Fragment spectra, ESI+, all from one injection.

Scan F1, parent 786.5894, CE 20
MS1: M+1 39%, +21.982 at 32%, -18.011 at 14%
strong (>30%): 184.070 [C5H15NO4P+]
medium (5-30%): 185.075 784.569 786.590 [C44H85NO8P+ (precursor)]
weak (<5%): 124.998 [C2H6O4P+]
ID: Ion formula C44H85NO8P+; adduct and structure open. Class: Glycerophospholipids. This scan alone may not settle the call. Elutes at 21.1 min.

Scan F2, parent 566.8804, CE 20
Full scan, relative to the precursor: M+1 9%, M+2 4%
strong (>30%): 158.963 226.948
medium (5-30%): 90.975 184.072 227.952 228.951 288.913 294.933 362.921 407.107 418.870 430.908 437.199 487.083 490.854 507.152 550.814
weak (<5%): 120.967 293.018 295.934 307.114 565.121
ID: Likely inorganic or metal-containing ion. Elutes at 21.1 min.

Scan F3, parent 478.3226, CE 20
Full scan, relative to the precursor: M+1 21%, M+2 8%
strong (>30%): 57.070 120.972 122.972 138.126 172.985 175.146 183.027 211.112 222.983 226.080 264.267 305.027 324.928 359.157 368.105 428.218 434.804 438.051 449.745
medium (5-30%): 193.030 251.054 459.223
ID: By mass alone: 57.070 C4H9+. Elutes at 21.2 min.

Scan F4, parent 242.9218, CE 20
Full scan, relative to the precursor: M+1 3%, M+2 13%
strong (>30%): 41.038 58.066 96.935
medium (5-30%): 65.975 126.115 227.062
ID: By mass alone: 41.038 C3H5+. Elutes at 21.1 min.

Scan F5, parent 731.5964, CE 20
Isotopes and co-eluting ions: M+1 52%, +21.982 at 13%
strong (>30%): 184.071 [C5H15NO4P+]
medium (5-30%): 185.073 230.141 729.582 731.596 [C41H84N2O6P+ (precursor)]
ID: Tentative composition C41H84N2O6P+. Class: Sphingolipids. This scan alone may not settle the call. Elutes at 21.1 min.

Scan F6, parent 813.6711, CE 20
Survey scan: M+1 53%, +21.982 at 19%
strong (>30%): 184.070 [C5H15NO4P+]
medium (5-30%): 185.074 811.594 811.655 813.673 [C47H94N2O6P+ (precursor)]
ID: Probably SM 42:2;O2, C47H93N2O6P, as [M+H]+. Elutes at 21.1 min.

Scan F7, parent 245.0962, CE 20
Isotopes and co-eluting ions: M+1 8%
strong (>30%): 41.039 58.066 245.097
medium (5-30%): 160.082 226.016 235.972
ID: By mass alone: 58.066 C3H8N+, 41.039 C3H5+. Elutes at 21.1 min.

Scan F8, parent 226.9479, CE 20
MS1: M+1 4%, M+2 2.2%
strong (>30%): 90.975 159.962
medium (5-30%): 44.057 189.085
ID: Likely inorganic or metal-containing ion. Elutes at 21.1 min.

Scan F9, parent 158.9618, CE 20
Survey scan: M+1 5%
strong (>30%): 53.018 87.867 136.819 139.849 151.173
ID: Likely inorganic or metal-containing ion. Elutes at 21.1 min.

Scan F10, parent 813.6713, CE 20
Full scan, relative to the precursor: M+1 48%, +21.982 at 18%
strong (>30%): 184.071 [C5H15NO4P+]
medium (5-30%): 124.997 [C4HN2O3+] 185.074 811.595 813.671 [C47H94N2O6P+ (precursor)]
weak (<5%): 811.654
ID: Probably SM 42:2;O2, C47H93N2O6P, as [M+H]+. Elutes at 21.1 min.

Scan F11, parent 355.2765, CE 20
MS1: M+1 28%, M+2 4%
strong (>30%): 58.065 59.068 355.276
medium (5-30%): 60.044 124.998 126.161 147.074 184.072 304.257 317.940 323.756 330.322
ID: By mass alone: 147.074 C5H11N2O3+, 60.044 C2H6NO+, 58.065 C3H8N+. Elutes at 21.1 min.

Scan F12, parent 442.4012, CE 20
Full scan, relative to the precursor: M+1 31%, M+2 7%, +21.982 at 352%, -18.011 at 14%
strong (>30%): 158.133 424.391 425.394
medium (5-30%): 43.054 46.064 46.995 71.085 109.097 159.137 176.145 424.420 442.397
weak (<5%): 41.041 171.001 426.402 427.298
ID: Precursor loses H2O to 424.391. By mass alone: 71.085 C5H11+, 46.064 C2H8N+, 43.054 C3H7+. Elutes at 21.1 min.

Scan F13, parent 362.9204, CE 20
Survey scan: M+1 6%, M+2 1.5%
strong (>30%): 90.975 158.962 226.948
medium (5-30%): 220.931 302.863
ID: Likely inorganic or metal-containing ion. Elutes at 21.1 min.

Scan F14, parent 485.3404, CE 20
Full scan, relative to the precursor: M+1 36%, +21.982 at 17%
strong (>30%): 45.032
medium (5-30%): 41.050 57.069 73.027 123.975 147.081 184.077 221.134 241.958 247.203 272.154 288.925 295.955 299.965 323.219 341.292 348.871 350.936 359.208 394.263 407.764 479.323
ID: By mass alone: 73.027 C3H5O2+, 57.069 C4H9+, 45.032 C2H5O+. Elutes at 21.2 min.

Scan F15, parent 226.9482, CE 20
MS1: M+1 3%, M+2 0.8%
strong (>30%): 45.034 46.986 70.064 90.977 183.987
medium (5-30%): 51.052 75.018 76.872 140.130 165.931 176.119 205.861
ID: Unknown. Elutes at 21.1 min.

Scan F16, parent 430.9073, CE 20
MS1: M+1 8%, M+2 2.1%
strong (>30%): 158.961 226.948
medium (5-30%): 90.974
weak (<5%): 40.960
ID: Likely inorganic or metal-containing ion. Elutes at 21.1 min.

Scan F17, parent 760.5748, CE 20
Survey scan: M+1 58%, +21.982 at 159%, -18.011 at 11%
strong (>30%): 184.071 [C5H15NO4P+]
medium (5-30%): 124.998 [C2H6O4P+] 185.076 758.562 760.574 [C42H83NO8P+ (precursor)]
ID: Ion C42H83NO8P+, likely [M+H]+ of C42H82NO8P; structure open. Class: Glycerophospholipids. This scan alone may not settle the call. Elutes at 21.1 min.

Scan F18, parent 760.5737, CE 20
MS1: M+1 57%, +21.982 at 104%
strong (>30%): 184.071 [C5H15NO4P+]
medium (5-30%): 185.075 758.559 760.576 [C42H83NO8P+ (precursor)]
weak (<5%): 758.615
ID: Ion C42H83NO8P+, likely [M+H]+ of C42H82NO8P; structure open. Class: Glycerophospholipids. This scan alone may not settle the call. Elutes at 21.1 min.

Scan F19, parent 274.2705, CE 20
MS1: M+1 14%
strong (>30%): 41.039 [C3H5+] 274.270 [C16H36NO2+ (precursor)]
medium (5-30%): 43.053 [C3H7+] 56.049 [C3H6N+] 69.068 [C5H9+] 119.087 215.084 228.005
weak (<5%): 131.048 156.934 240.947 252.151
ID: Ion formula C16H36NO2+; adduct and structure open. This scan alone may not settle the call. Elutes at 21.1 min.
Candidates, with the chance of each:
- Lauryldiethanolamine, CCCCCCCCCCCCN(CCO)CCO as [M+H]+ 31%
- Palmitic acid, CCCCCCCCCCCCCCCC(=O)O as [M+NH4]+ 10%
- not listed 59%

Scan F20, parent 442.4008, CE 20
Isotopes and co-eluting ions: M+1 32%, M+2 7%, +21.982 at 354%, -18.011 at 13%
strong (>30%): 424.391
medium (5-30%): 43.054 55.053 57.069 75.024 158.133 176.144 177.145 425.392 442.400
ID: Precursor loses H2O to 424.391. Formula candidates: C30H52NO+ (65% of fragment height). If right, neutral C30H51NO, [M+H]+. Assuming C30H52NO+: main product ions: 424.391 C30H50N+, 176.144 C12H18N+, 57.069 C4H9+, 55.053 C4H7+, 43.054 C3H7+. Elutes at 21.1 min.

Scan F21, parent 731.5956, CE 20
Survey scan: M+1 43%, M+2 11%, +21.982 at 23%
strong (>30%): 184.071 [C5H15NO4P+]
medium (5-30%): 124.996 [C4HN2O3+] 731.593
ID: Ion formula C41H84N2O6P+; adduct and structure open. Class: Sphingolipids. This scan alone may not settle the call. Elutes at 21.1 min.

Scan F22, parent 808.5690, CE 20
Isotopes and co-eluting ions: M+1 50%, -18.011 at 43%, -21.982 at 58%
strong (>30%): 60.043 [C2H6NO+] 146.979 184.071 369.349 808.569 [C44H84NNaO8P+ (precursor)]
medium (5-30%): 119.085 [C9H11+] 124.998 137.130 145.959 [CH2NNaO4P+] 149.128 221.223 235.130 261.107 270.201 [C13H29NNaO3+] 270.973 287.268 341.200 625.495 626.579 700.994 806.520 806.553
ID: Tentative composition C44H84NNaO8P+. Another ion of the same compound would help confirm this. Elutes at 21.1 min.

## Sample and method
Source: Homo sapiens
Acquired on: Bruker TIMS tof MS
Material: urine
Extract: FASP filtrate
Run details: chromatography: Reversed phase; Bruker Intensity Solo 1.8 C18-2 (2.1 × 100 mm 1.8 μm 90 Å); factor: Metabolite peak Area
Title: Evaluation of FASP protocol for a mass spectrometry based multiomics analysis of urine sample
